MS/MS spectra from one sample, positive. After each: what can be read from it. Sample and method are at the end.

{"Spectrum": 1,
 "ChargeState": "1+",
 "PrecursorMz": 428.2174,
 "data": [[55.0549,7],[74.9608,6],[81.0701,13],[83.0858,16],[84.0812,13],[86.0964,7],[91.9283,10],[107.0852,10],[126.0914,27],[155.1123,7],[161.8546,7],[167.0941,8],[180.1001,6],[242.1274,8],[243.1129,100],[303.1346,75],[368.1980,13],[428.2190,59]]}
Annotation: Mass differences fit C2H4O2 to 368.1980. Candidate ion formulas, none certain: C23H30N3O5+ 0.57; C19H36NNaO6P+ 0.09. Top candidate: [M+H]+ of C23H29N3O5. Under C23H30N3O5+: main product ions: 368.1980 C21H26N3O3+, 303.1346 C16H19N2O4+, 243.1129 C14H15N2O2+, 126.0914 C7H12NO+, 107.0852 C8H11+, 86.0964 C5H12N+, 84.0812 C5H10N+, 83.0858 C6H11+, 81.0701 C6H9+, 55.0549 C4H7+. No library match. RT 3.5 min.

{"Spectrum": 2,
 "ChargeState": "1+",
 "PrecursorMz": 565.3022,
 "data": [[66.8973,4],[70.0656,6,"C4H8N+"],[72.0810,5,"C4H10N+"],[75.9885,4],[86.0964,6,"C5H12N+"],[112.0102,4],[180.1021,18,"C10H14NO2+"],[262.0849,8],[270.2591,4],[271.1447,51,"C16H19N2O2+"],[272.1519,100,"C16H20N2O2+•"],[440.2175,7,"C24H30N3O5+"],[514.4790,4],[565.3036,9,"C31H41N4O6+ precursor"]]}
Annotation: Best ion formula, uncertain: C31H41N4O6+. (p = 0.58). RT 3.5 min.

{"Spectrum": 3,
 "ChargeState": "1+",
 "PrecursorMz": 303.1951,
 "data": [[69.0703,8,"C5H9+"],[81.0700,12,"C6H9+"],[95.0860,7,"C7H11+"],[117.0701,35,"C9H9+"],[124.0759,31],[136.1122,9],[143.0856,25,"C11H11+"],[157.1010,7,"C12H13+"],[159.1167,10,"C12H15+"],[180.1019,100],[182.1178,61],[199.1488,29,"C15H19+"],[208.8838,8],[227.1433,14,"C16H19O+ loss of C3H8O2"],[239.1797,51,"C18H23+ loss of CH2O2 + H2O"],[257.1902,85,"C18H25O+ loss of CH2O2"],[285.1855,48,"C19H25O2+ loss of H2O"],[303.1978,37,"C19H27O3+ precursor"]]}
Annotation: Best ion formula, uncertain: C19H27O3+. (p = 0.66). RT 3.9 min.
Possible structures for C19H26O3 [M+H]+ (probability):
  CC12CCCC3(COC1=O)C1CCC4CC1(CCC23)CC4=O: 13%
  C=C1C2C3(C)CCCC2(COC3=O)C2CCC3CC12CC3O: 5%
  CC12CCCC3(OC1=O)C2CCC12CC(=O)C(CCC13C)C2: 5%
  not listed: 77%

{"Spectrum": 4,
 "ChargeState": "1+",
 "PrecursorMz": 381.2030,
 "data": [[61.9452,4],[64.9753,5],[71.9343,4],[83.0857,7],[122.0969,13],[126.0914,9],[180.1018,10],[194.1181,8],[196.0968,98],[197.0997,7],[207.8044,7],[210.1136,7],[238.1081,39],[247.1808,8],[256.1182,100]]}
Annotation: Best ion formula, uncertain: C22H30NaO4+. Another ion of the same compound would help confirm this. Some main peaks are unassigned, so the spectrum may be mixed. RT 3.6 min.

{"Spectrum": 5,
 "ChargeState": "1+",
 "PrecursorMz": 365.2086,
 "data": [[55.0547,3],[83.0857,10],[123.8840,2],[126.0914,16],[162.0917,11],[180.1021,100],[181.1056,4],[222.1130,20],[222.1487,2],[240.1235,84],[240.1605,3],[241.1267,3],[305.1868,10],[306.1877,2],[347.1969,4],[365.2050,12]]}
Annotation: Mass differences fit C2H4O2 to 305.1868. Low-mass fragments fit 83.0857 C6H11+. Candidate ion formulas, none certain: C19H29N2O5+ 0.33. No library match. RT 3.9 min.

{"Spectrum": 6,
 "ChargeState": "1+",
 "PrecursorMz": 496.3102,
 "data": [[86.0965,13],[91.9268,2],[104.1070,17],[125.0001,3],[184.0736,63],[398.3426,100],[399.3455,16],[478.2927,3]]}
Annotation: Low-mass fragments fit 104.1070 C5H14NO+, 86.0965 C5H12N+. Possible markers: 104.1070 (choline). No confident formula. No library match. RT 3.7 min.

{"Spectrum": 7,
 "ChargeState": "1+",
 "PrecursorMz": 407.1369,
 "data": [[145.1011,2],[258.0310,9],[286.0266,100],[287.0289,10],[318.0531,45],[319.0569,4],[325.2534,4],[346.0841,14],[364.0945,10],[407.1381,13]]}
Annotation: Likely Amlodipine metabolite M9, CCOC(=O)c1c(COCCN)nc(C)c(C(=O)OC)c1-c1ccccc1Cl (C20H23ClN2O5, [M+H]+). Some main peaks are unassigned, so the spectrum may be mixed. RT 3.9 min.

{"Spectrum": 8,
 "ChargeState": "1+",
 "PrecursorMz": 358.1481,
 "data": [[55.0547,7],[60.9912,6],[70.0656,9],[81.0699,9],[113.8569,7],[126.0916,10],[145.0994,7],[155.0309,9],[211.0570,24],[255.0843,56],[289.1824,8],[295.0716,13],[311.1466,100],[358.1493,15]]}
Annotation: Low-mass fragments fit 81.0699 C6H9+, 70.0656 C4H8N+, 55.0547 C4H7+. Candidate ion formulas, none certain: C14H25NNaO8+ 0.15. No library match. RT 3.8 min.

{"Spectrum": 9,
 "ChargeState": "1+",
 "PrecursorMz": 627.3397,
 "data": [[70.0658,7,"C4H8N+"],[70.8818,5],[79.0606,5],[86.0966,6,"C5H12N+"],[123.8778,6],[126.0925,8],[180.1026,10,"C10H14NO2+"],[359.1605,13,"C19H23N2O5+"],[377.1718,100,"C19H25N2O6+"],[466.2368,12],[484.2453,8,"C26H34N3O6+"],[502.2564,34]]}
Annotation: Best ion formula, uncertain: C33H47N4O8+. (p = 0.63). RT 3.7 min.

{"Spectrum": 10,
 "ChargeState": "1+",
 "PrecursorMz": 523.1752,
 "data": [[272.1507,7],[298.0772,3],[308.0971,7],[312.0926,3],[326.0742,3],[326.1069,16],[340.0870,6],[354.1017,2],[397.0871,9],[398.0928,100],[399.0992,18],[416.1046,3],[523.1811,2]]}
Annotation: Candidate ion formulas, none certain: C20H31N2O14+ 0.20. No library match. RT 3.8 min.

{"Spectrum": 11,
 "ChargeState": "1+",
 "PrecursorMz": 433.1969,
 "data": [[100.0758,7,"C5H10NO+"],[138.0909,24,"C8H12NO+"],[146.0264,9],[148.0753,10,"C9H10NO+"],[166.0867,71,"C9H12NO2+"],[180.1019,14,"C10H14NO2+"],[188.0703,8,"C11H10NO2+"],[202.0863,9,"C12H12NO2+"],[206.0814,9,"C11H12NO3+"],[220.0976,12,"C12H14NO3+"],[248.0917,12,"C13H14NO4+"],[266.1019,100,"C13H16NO5+"],[290.1019,14,"C15H16NO5+"],[294.0974,35,"C14H16NO6+"],[398.1613,12,"C22H24NO6+ loss of H2O + NH3"],[414.2636,86],[415.2681,38],[433.1986,29,"C22H29N2O7+ precursor"]]}
Annotation: C22H29N2O7+; most likely C22H28N2O7 as [M+H]+. No structure assigned. A better scan would help confirm this. (p = 0.71). RT 4.0 min.
Possible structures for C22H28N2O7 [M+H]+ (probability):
  CCOC(=O)c1c(C)[nH]c(C(=O)COC(=O)C(C)N2C(=O)C3CCCCC3C2=O)c1C: 15%
  CCOC(=O)c1[nH]c(C)c(C(=O)COC(=O)C(C)N2C(=O)C3CCCCC3C2=O)c1C: 4%
  not listed: 81%

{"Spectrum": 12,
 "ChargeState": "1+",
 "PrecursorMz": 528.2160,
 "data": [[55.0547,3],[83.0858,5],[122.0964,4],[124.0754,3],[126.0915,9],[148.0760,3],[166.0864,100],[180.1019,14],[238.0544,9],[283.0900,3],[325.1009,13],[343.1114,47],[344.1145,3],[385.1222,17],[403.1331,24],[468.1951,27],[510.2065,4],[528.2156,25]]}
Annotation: Mass differences fit C2H4O2 to 468.1951. Candidate ion formulas, none certain: C28H35NO7P+ 0.72; C27H34N3O6S+ 0.19. Top candidate: [M+H]+ of C28H34NO7P. Under C28H35NO7P+: fragment formulas: 468.1951 C26H31NO5P+, 403.1331 C21H24O6P+, 385.1222 C21H22O5P+, 343.1114 C19H20O4P+, 325.1009 C19H18O3P+, 180.1019 C10H14NO2+, 166.0864 C9H12NO2+, 126.0915 C7H12NO+, 122.0964 C8H12N+, 83.0858 C6H11+. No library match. RT 4.2 min.

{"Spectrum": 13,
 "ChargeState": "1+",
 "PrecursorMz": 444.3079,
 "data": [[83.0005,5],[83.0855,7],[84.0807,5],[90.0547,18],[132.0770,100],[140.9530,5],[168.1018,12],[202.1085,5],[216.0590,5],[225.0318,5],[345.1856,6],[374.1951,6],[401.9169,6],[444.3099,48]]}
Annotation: Low-mass fragments fit 90.0547 C3H8NO2+, 84.0807 C5H10N+, 83.0855 C6H11+. No confident formula. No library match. RT 3.8 min.

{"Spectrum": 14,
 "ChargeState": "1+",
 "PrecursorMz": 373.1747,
 "data": [[126.0917,21,"C7H12NO+"],[148.0739,7,"C7H11NNaO+"],[243.0997,5,"C13H16NaO3+"],[249.7201,5],[302.0971,5],[329.1833,100,"C17H26N2NaO3+ loss of CO2"],[330.1893,8]]}
Annotation: Best ion formula, uncertain: C18H26N2NaO5+. Another ion of the same compound would help confirm this. (p = 0.80). RT 3.7 min.

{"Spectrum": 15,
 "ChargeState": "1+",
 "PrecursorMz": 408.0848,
 "data": [[55.0549,3],[70.0656,3],[103.9449,2],[134.9839,3],[135.1348,3],[149.1550,3],[166.0867,4],[180.1020,4,"C10H14NO2+"],[202.9163,3],[258.0328,15,"C14H9ClNO2+"],[286.0267,100,"C15H9ClNO3+"],[286.0590,4],[287.0300,6],[304.0377,50,"C15H11ClNO4+"],[332.0697,6,"C17H15ClNO4+ loss of C2H4O3"],[362.0437,6,"C17H13ClNO6+ loss of C2H6O"],[408.0868,16,"C19H19ClNO7+ precursor"]]}
Annotation: [M+H]+ of C19H18ClNO7; best candidate, uncertain: CCOC(=O)c1c(COCC(=O)O)nc(C)c(C(=O)O)c1-c1ccccc1Cl. Likely class: Benzene and substituted derivatives. (p = 0.68). RT 3.6 min.
Possible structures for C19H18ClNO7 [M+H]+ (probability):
  CCOC(=O)c1c(COCC(=O)O)nc(C)c(C(=O)O)c1-c1ccccc1Cl: 68%
  CCOC(=O)c1c(C)nc(CO)c(C(=O)OCC(=O)O)c1-c1ccccc1Cl (in silico): 3%
  not listed: 29%

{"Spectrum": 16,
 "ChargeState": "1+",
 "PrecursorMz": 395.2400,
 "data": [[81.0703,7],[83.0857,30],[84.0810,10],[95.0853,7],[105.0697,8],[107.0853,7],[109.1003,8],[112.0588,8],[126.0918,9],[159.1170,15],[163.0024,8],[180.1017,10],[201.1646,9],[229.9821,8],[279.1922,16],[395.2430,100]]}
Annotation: Low-mass fragments fit 159.1170 C12H15+, 126.0918 C7H12NO+, 107.0853 C8H11+, 105.0697 C8H9+, 95.0853 C7H11+, 84.0810 C5H10N+, 83.0857 C6H11+, 81.0703 C6H9+. Possible markers: 84.0810 (lysine or pipecolate immonium). No confident formula. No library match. RT 3.5 min.

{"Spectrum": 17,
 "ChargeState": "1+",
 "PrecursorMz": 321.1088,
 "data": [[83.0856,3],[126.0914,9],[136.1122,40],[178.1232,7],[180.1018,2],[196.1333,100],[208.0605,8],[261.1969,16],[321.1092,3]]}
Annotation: Ion formula C18H18NaO4+; adduct and structure open. Another ion of the same compound would help confirm this. Some main peaks are unassigned, so the spectrum may be mixed. RT 4.3 min.

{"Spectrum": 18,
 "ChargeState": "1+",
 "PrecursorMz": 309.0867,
 "data": [[126.0915,2],[206.0841,7],[263.0818,100,"C16H11N2O2+ loss of CH2O2"],[264.0845,8],[281.0923,46,"C16H13N2O3+ loss of CO"],[282.0953,5],[309.0870,93,"C17H13N2O4+ precursor"]]}
Annotation: Likely Flazin, O=C(O)c1cc2c([nH]c3ccccc32)c(-c2ccc(CO)o2)n1 (C17H12N2O4, [M+H]+). (p = 0.75). RT 3.8 min.
Possible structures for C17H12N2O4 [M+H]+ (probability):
  Flazin, O=C(O)c1cc2c([nH]c3ccccc32)c(-c2ccc(CO)o2)n1: 75%
  not listed: 25%

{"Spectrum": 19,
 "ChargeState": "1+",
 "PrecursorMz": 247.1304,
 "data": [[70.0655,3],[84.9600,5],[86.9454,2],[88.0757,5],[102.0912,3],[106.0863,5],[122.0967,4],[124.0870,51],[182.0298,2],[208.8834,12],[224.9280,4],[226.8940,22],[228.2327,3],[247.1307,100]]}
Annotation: Ion formula C13H20NaO3+; adduct and structure open. Another ion of the same compound would help confirm this. RT 4.2 min.

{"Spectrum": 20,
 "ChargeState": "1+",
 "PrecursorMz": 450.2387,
 "data": [[55.0548,3],[83.0858,7,"C6H11+"],[126.0916,6,"C7H12NO+"],[250.1104,3],[251.1172,2],[310.1302,4],[325.1548,100,"C19H21N2O3+"],[326.1580,12],[450.2394,17,"C26H32N3O4+ precursor"]]}
Annotation: Best ion formula, uncertain: C26H32N3O4+. (p = 0.57). RT 4.0 min.

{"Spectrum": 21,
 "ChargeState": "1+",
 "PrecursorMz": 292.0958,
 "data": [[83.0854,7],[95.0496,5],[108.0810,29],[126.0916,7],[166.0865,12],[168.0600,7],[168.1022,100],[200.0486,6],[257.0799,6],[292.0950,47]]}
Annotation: Candidate ion formulas, none certain: C10H18N3O5S+ 0.59. Top candidate: [M+H]+ of C10H17N3O5S. Under C10H18N3O5S+: fragment formulas: 200.0486 C7H10N3O2S+, 168.1022 C9H14NO2+, 168.0600 C7H10N3S+, 166.0865 C9H12NO2+, 126.0916 C7H12NO+, 108.0810 C7H10N+, 95.0496 C6H7O+, 83.0854 C6H11+. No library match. RT 3.5 min.

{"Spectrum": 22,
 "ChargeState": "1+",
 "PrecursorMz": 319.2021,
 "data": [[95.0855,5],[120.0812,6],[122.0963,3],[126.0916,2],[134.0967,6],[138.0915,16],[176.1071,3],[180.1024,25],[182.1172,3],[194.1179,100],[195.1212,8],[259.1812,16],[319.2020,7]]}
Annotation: Mass differences fit C2H4O2 to 259.1812. Candidate ion formulas, none certain: C18H27N2O3+ 0.85. Top candidate: [M+H]+ of C18H26N2O3. Under C18H27N2O3+: main product ions: 259.1812 C16H23N2O+, 194.1179 C11H16NO2+, 180.1024 C10H14NO2+, 138.0915 C8H12NO+, 134.0967 C9H12N+, 120.0812 C8H10N+, 95.0855 C7H11+. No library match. RT 3.7 min.

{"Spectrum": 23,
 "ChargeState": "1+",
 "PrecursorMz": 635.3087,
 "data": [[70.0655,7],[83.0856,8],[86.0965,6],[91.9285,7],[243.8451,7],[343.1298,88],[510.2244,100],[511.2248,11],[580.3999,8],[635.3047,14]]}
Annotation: Low-mass fragments fit 86.0965 C5H12N+, 83.0856 C6H11+, 70.0655 C4H8N+. No confident formula. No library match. RT 3.8 min.

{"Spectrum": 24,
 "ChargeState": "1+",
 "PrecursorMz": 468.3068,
 "data": [[86.0965,5,"C5H12N+"],[110.0714,75,"C5H8N3+"],[130.0651,8,"C9H8N+"],[144.0810,6,"C10H10N+"],[150.0551,68,"C8H8NO2+"],[151.0581,14],[152.0710,7,"C8H10NO2+"],[156.0771,100,"C6H10N3O2+"],[159.0916,8,"C10H11N2+"],[180.1028,7,"C10H14NO2+"],[281.1290,7],[282.1323,5,"C14H20NO5+"],[301.1547,29],[318.1819,21,"C19H26O4+•"],[319.1845,7],[344.1737,33],[345.1765,6],[468.3095,33,"C24H42N3O6+ precursor"]]}
Annotation: Best ion formula, uncertain: C24H42N3O6+. (p = 0.55). RT 3.5 min.

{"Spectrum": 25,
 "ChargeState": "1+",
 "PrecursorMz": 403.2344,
 "data": [[84.0812,7,"C5H10N+"],[91.9031,5],[108.0810,9,"C7H10N+"],[111.0555,10,"C5H7N2O+"],[126.0915,13,"C7H12NO+"],[168.1021,100,"C9H14NO2+"],[180.1022,33,"C10H14NO2+"],[202.1094,8],[293.1859,28,"C16H25N2O3+"],[356.2242,9],[382.9351,8]]}
Annotation: Best ion formula, uncertain: C21H31N4O4+. (p = 0.60). RT 3.7 min.

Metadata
Organism: Homo sapiens
Mass spectrometer: Q Exactive
Sample: method: C18 RP-UHPLC Q Exactive positive; material: feces
Study: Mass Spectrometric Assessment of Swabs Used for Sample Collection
Tags: Swab, metabolomics, GNPS, feces
